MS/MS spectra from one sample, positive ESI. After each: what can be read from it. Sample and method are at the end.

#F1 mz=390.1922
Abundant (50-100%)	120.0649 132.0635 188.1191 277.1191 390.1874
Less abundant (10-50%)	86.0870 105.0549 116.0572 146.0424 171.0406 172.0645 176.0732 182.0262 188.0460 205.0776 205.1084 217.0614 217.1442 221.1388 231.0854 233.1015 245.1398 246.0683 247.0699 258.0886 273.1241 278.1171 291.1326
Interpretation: Low-mass fragments fit 120.0649 C4H10NO3+, 105.0549 C4H9O3+. RT = 3.1 min

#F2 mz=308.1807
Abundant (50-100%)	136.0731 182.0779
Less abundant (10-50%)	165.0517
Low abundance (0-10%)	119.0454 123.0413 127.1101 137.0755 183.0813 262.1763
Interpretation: Formula candidates: C12H26N3O6+ (score 0.72, explains 81%). The first would be C12H25N3O6 as [M+H]+. RT = 3.2 min

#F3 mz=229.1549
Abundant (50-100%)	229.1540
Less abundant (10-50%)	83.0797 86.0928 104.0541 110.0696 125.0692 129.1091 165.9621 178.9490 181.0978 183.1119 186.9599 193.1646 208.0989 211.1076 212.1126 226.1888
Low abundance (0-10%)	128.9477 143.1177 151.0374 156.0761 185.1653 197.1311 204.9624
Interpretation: Best ion formula, uncertain: C11H21N2O3+. The call may need more than this one scan. Much of the strong signal is not assigned to this ion. RT = 6.2 min

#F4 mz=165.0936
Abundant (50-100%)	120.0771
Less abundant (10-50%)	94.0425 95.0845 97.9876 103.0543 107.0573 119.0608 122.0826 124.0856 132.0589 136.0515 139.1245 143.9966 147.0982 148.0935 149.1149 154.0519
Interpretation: Unknown. RT = 4.3 min

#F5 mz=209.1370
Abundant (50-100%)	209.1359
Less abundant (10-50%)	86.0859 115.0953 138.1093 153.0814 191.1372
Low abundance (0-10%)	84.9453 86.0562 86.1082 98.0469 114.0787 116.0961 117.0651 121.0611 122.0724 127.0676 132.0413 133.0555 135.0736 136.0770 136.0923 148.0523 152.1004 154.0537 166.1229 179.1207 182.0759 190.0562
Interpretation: Unknown. RT = 3.1 min

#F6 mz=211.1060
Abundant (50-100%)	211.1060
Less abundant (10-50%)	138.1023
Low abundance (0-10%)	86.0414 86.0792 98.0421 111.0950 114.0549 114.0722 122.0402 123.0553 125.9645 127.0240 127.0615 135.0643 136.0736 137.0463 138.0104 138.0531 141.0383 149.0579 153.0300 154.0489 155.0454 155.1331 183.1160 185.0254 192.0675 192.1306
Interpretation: Precursor loses C2H5NO2 to 136.0736. Low-mass fragments fit 114.0549 C5H8NO2+. RT = 3.0 min

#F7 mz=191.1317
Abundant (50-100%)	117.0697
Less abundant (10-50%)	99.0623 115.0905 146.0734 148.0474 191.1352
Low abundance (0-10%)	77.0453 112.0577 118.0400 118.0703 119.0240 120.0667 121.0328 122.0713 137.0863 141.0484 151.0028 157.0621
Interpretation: Precursor loses C2H7N to 146.0734. Low-mass fragments fit 117.0697 C9H9+. RT = 3.0 min

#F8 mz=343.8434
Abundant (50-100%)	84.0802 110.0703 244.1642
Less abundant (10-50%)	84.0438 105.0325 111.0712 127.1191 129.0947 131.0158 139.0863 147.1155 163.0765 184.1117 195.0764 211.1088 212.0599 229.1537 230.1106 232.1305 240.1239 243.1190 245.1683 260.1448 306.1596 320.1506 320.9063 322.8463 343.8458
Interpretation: Low-mass fragments fit 110.0703 C5H8N3+, 84.0802 C5H10N+, 84.0438 C4H6NO+. RT = 4.7 min

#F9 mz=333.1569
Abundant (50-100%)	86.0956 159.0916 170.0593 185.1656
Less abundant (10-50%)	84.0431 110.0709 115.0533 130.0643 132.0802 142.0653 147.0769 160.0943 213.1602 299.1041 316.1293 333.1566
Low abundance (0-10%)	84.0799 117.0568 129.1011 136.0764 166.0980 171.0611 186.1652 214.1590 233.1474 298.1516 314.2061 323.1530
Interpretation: [M+H]+ of C16H20N4O4; a weak lead is tryptophylglutamine, NC(=O)CCC(NC(=O)C(N)Cc1c[nH]c2ccccc12)C(=O)O or something close to it. (p = 0.51). RT = 0.6 min.
Ranked candidates for C16H20N4O4 [M+H]+: tryptophylglutamine, NC(=O)CCC(NC(=O)C(N)Cc1c[nH]c2ccccc12)C(=O)O: 0.51; Tryptophyl-Gamma-glutamate, NC(CCC(=O)NC(=O)C(N)Cc1c[nH]c2ccccc12)C(=O)O: 0.03; something else: 0.46
Peak formulas, by exact mass: 333.1566 = precursor; 316.1293 = C16H18N3O4+; 214.1590 = C15H20N+; 170.0593 = C11H8NO+; 159.0916 = C10H11N2+; 147.0769 = C5H11N2O3+; 142.0653 = C10H8N+; 132.0802 = C9H10N+; 130.0643 = C9H8N+; 129.1011 = C6H13N2O+; 115.0533 = C9H7+; 110.0709 = C5H8N3+; 86.0956 = C5H12N+; 84.0799 = C5H10N+

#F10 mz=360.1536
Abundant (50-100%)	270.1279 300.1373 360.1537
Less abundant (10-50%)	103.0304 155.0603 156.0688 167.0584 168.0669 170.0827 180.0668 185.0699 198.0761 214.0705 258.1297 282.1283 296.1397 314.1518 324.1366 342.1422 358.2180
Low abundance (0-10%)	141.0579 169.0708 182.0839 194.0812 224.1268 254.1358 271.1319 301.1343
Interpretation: Precursor loses H2O to 342.1422. Formula candidates: C19H20F2N3O2+ (score 0.68, explains 75%). The first would be C19H19F2N3O2 as [M+H]+. Under C19H20F2N3O2+: main product ions: 342.1422 C19H18F2N3O+, 301.1343 C17H18FN2O2+, 300.1373 C18H19FNO2+, 296.1397 C17H18N3O2+, 185.0699 C11H9N2O+, 103.0304 C3H4FN2O+. RT = 3.2 min

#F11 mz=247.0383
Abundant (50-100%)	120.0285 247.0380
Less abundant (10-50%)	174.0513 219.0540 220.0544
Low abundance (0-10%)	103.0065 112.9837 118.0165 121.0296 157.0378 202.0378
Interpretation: Formula candidates: C8H11N2O5S+ (score 0.17, explains 51%). RT = 2.7 min

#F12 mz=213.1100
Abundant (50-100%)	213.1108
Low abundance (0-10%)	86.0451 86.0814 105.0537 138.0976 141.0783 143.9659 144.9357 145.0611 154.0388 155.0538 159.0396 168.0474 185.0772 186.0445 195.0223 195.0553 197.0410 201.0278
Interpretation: Precursor loses C2H4 to 185.0772. Low-mass fragments fit 105.0537 C4H9O3+. RT = 3.0 min

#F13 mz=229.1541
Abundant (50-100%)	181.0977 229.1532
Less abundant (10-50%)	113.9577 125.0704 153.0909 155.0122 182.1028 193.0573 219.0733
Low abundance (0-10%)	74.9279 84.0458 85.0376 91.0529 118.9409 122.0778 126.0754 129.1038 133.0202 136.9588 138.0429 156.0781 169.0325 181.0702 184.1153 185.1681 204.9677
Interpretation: Best ion formula, uncertain: C11H21N2O3+. This ion alone may not settle the call. (p = 0.58). RT = 4.9 min.
Peak formulas, by exact mass: 229.1532 = precursor; 181.0977 = C9H13N2O2+; 153.0909 = C9H13O2+; 125.0704 = C6H9N2O+; 91.0529 = C7H7+

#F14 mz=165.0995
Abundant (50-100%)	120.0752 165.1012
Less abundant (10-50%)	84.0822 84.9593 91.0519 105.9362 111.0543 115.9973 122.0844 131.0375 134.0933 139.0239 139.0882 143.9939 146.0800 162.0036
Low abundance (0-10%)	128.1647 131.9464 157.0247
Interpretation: Low-mass fragments fit 111.0543 C5H7N2O+. RT = 4.2 min

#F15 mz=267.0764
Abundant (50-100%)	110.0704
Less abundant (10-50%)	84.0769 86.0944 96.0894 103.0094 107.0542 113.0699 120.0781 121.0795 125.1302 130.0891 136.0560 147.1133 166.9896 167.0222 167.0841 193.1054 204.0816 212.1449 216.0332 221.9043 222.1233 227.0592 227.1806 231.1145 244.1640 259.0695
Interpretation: Low-mass fragments fit 113.0699 C5H9N2O+, 110.0704 C5H8N3+. RT = 5.7 min

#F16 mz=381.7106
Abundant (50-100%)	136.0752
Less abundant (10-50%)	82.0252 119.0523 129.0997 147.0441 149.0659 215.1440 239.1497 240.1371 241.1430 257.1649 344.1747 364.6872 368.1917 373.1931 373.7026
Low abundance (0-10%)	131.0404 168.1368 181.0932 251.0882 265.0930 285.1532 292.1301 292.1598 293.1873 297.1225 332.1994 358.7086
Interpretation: No confident match or formula. RT = 5.3 min

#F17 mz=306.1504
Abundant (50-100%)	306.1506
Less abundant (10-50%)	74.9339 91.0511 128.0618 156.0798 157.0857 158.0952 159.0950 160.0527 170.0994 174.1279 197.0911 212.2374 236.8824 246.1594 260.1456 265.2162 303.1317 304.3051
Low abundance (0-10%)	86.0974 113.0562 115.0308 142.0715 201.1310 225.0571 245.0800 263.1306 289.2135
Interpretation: Low-mass fragments fit 174.1279 C12H16N+, 158.0952 C11H12N+, 156.0798 C11H10N+. RT = 4.3 min

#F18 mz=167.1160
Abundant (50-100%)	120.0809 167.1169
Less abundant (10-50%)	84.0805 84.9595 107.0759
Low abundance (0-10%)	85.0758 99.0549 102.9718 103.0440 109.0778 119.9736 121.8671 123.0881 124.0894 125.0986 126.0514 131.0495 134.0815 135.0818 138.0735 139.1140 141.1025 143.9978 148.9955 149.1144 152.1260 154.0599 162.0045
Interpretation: Low-mass fragments fit 99.0549 C4H7N2O+, 85.0758 C4H9N2+, 84.0805 C5H10N+. RT = 4.7 min

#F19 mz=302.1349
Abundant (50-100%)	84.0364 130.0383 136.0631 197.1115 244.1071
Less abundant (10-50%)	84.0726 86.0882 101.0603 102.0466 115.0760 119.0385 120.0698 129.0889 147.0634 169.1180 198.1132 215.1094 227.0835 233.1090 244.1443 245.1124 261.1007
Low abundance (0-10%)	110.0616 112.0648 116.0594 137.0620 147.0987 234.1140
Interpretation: Low-mass fragments fit 115.0760 C6H11O2+, 101.0603 C5H9O2+. RT = 2.2 min

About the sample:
Study organism: Escherichia coli
Mass spectrometer: maXis 4G
Preparation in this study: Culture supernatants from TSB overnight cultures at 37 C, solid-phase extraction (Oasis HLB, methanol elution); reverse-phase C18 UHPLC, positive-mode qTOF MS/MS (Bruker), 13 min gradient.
Run details: material: culture supernatant; medium: tryptic soy broth; extract: solid-phase extraction, methanol eluate
Dataset: AMG Bloom Attack
